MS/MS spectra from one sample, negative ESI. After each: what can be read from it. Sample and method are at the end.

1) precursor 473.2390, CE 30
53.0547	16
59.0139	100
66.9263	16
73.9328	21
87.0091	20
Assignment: Best ion formula, uncertain: C23H37O10-. This ion alone may not settle the call. The spectrum may be mixed. Observed at 14.7 min.

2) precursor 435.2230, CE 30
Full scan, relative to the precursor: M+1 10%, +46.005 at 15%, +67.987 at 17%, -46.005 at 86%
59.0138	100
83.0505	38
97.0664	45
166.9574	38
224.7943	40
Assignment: Composition C20H35O10-; not identified further. A better scan would help confirm this. Observed at 14.7 min.

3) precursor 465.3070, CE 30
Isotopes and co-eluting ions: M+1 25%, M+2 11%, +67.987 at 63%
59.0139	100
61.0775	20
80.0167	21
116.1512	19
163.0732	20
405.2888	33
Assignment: Formula: undetermined. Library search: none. Observed at 14.7 min.

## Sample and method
Acquired on: Thermo Orbitrap ID-X Tribrid
Preparation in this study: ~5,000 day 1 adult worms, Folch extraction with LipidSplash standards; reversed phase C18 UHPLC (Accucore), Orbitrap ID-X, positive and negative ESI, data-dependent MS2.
Run type: pooled QC
Method: negative mode lipidomics, C18
Sample: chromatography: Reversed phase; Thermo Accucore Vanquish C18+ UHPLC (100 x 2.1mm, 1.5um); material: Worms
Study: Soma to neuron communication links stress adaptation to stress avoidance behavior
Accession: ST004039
